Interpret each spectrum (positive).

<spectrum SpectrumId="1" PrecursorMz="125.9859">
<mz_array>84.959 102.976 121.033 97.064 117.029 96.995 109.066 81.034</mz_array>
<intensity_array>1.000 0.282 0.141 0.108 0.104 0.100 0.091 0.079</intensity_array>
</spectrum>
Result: Formula: undetermined. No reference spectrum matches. Eluted at 1.3 min.

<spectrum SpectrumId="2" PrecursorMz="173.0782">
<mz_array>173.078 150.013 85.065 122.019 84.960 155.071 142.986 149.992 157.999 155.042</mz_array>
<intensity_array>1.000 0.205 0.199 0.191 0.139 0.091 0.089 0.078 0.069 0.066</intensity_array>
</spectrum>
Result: Ion formula probably C6H14NaO4+. This spectrum alone may not be enough to confirm it. Eluted at 1.3 min.

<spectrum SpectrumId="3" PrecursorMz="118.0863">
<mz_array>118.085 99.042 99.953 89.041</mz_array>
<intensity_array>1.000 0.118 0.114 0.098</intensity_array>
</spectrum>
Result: Composition C5H12NO2+; not identified further. Eluted at 1.3 min.

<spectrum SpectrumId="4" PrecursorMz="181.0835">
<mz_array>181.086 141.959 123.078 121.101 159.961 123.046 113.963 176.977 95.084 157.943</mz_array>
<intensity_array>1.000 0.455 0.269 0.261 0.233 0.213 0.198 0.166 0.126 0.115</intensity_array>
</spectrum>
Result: Formula: undetermined. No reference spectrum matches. Eluted at 1.3 min.

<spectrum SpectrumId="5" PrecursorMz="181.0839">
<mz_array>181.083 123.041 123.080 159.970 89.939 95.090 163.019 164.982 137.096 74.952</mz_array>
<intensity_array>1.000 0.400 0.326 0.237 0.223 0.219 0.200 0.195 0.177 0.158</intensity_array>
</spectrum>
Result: Formula: undetermined. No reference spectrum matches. Eluted at 1.4 min.

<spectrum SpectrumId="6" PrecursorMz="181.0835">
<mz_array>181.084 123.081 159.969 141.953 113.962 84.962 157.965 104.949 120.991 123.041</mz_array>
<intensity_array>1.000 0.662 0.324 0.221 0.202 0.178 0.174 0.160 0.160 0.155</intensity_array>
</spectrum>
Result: Ion formula probably C8H14NaO3+. This spectrum alone may not be enough to confirm it. Some main peaks are unassigned, so the spectrum may be mixed. Eluted at 1.5 min.

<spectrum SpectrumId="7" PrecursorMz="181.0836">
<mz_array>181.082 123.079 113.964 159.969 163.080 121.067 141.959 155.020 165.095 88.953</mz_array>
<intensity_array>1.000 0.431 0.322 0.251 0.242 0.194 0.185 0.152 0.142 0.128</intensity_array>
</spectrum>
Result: Ion formula probably C8H14NaO3+. This spectrum alone may not be enough to confirm it. Some main peaks are unassigned, so the spectrum may be mixed. Eluted at 1.7 min.

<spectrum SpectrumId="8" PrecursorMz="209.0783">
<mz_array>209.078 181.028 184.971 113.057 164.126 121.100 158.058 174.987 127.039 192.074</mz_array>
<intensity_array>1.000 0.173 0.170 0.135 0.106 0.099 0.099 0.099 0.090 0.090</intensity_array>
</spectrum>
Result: Formula: undetermined. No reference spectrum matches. Eluted at 1.7 min.

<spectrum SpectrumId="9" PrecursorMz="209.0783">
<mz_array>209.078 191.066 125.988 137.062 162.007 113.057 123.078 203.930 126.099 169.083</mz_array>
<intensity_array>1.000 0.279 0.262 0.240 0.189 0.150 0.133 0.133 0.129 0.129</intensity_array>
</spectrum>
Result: Ion formula probably C9H14NaO4+. Eluted at 1.8 min.

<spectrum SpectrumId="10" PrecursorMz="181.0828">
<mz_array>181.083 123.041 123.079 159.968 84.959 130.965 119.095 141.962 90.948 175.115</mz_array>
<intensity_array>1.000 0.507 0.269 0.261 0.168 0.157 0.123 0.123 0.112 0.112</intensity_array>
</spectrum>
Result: Ion formula probably C8H14NaO3+. This spectrum alone may not be enough to confirm it. Eluted at 1.8 min.

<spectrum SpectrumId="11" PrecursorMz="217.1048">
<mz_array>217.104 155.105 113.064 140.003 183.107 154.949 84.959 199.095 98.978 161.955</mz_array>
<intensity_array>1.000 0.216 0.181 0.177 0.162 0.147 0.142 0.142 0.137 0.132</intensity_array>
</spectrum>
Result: Formula: undetermined. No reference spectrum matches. Eluted at 1.8 min.

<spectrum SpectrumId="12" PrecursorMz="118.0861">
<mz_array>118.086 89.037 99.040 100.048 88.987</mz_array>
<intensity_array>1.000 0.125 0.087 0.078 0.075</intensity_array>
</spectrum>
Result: Composition C5H12NO2+; not identified further. Eluted at 1.9 min.

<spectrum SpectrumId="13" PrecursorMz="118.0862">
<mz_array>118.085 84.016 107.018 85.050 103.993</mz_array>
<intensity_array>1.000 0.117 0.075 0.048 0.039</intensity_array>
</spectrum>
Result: Composition C5H12NO2+; not identified further. Eluted at 1.9 min.

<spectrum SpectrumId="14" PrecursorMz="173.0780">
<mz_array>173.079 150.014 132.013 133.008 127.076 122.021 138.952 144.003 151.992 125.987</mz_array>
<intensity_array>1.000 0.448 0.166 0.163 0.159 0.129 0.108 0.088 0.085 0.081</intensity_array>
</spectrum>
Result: Formula: undetermined. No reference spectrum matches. Eluted at 2.3 min.

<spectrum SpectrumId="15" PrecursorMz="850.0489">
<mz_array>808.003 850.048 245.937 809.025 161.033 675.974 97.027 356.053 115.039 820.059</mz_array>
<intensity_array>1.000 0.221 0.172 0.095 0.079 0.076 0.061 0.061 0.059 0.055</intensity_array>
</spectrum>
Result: Precursor loses C3H6 to 808.003. By mass alone: 115.039 C5H7O3+. Formula: undetermined. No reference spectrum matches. Eluted at 2.3 min.

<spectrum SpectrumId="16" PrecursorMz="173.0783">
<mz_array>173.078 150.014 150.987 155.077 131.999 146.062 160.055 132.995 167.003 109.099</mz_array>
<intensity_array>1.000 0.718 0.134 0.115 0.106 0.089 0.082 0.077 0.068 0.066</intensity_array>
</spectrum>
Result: Ion formula probably C6H14NaO4+. This spectrum alone may not be enough to confirm it. Some main peaks are unassigned, so the spectrum may be mixed. Eluted at 2.4 min.

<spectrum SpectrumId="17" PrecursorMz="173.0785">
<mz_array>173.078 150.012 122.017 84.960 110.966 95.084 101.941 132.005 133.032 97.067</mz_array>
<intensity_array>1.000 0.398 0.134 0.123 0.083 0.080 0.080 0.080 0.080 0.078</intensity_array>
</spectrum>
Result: Ion formula probably C6H14NaO4+. This spectrum alone may not be enough to confirm it. Eluted at 2.4 min.

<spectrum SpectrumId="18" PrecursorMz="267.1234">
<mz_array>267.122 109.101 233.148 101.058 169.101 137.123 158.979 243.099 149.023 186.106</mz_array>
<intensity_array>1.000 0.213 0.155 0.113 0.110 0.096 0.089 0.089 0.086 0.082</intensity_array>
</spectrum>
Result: By mass alone: 109.101 C8H13+. Formula: undetermined. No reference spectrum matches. Eluted at 2.4 min.

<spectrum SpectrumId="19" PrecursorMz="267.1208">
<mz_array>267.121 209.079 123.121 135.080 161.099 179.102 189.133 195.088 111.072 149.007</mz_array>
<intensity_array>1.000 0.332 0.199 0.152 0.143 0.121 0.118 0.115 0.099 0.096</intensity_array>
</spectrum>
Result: Ion formula probably C12H20NaO5+. This spectrum alone may not be enough to confirm it. Eluted at 2.4 min.

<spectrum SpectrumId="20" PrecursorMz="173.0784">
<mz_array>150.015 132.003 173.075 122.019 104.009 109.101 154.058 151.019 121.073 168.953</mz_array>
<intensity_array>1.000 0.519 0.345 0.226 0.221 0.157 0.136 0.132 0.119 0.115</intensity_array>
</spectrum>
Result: Ion formula probably C6H14NaO4+. This spectrum alone may not be enough to confirm it. Some main peaks are unassigned, so the spectrum may be mixed. Eluted at 2.5 min.

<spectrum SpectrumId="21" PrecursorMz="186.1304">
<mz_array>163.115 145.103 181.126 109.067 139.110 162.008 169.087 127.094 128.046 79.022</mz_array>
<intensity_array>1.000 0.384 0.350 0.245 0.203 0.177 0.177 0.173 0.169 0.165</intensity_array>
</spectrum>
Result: Formula: undetermined. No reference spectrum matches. Eluted at 2.5 min.

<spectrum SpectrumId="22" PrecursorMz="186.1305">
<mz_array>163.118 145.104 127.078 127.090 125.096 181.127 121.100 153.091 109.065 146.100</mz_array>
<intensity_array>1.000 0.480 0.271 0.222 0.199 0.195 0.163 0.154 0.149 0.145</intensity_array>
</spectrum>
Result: Formula: undetermined. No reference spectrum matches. Eluted at 2.5 min.

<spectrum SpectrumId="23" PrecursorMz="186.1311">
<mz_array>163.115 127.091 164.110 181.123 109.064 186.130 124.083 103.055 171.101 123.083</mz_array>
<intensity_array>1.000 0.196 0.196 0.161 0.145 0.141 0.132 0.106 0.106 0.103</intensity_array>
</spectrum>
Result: Formula: undetermined. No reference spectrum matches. Eluted at 2.6 min.

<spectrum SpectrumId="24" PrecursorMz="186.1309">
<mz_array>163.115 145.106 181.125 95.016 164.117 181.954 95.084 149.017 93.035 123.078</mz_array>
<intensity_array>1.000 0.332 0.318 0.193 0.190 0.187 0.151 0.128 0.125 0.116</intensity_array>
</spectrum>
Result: Formula: undetermined. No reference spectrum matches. Eluted at 2.6 min.

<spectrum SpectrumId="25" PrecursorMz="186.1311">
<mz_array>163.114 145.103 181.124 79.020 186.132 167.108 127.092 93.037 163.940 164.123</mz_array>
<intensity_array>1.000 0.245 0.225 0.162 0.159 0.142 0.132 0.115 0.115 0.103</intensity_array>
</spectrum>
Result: Formula: undetermined. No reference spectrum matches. Eluted at 2.6 min.

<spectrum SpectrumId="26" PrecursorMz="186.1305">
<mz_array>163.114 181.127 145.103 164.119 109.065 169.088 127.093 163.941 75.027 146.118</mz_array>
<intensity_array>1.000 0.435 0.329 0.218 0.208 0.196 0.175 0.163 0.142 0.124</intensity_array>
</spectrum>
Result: Formula: undetermined. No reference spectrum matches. Eluted at 2.6 min.

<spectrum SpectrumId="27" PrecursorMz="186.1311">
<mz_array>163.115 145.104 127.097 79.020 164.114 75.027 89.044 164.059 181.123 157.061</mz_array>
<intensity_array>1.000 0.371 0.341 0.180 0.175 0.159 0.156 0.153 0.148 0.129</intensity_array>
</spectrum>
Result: Formula: undetermined. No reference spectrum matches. Eluted at 2.8 min.

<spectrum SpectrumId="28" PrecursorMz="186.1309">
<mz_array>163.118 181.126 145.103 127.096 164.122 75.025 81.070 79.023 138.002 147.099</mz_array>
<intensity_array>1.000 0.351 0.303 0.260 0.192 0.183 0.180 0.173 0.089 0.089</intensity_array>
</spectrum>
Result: By mass alone: 81.070 C6H9+. Formula: undetermined. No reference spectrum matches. Eluted at 2.8 min.

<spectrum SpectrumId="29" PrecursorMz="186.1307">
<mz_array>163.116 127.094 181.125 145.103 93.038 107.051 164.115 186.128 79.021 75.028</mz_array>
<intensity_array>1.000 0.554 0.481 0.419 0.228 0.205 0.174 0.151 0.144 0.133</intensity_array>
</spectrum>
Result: Formula: undetermined. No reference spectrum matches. Eluted at 2.8 min.

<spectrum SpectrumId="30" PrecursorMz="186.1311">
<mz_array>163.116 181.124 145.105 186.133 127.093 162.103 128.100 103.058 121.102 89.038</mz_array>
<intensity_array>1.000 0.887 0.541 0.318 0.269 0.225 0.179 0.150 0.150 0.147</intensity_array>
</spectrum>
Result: Formula: undetermined. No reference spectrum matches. Eluted at 2.8 min.

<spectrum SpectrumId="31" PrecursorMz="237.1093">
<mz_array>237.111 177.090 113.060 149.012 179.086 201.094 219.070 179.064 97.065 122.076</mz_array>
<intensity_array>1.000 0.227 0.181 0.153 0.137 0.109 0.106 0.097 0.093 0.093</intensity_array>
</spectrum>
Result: Ion formula probably C11H18NaO4+. Eluted at 2.8 min.

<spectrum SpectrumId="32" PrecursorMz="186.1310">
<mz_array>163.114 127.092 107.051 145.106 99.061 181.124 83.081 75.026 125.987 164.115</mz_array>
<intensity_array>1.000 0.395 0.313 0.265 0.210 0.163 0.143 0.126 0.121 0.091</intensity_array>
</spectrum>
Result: Formula: undetermined. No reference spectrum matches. Eluted at 2.8 min.

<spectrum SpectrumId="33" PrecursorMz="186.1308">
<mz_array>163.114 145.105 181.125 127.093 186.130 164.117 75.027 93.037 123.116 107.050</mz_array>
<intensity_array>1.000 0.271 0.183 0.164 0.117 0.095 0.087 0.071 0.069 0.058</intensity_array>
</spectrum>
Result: By mass alone: 123.116 C9H15+. Formula: undetermined. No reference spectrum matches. Eluted at 2.9 min.

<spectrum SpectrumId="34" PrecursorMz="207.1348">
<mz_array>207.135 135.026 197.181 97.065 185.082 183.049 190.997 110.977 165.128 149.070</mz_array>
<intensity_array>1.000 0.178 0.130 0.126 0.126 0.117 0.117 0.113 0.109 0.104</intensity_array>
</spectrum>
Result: Ion formula probably C11H20NaO2+. Another ion of the same compound would help confirm this. Eluted at 2.9 min.

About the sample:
MS platform: maXis
Run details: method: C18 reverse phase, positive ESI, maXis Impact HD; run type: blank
Dataset: HMP cultures full set
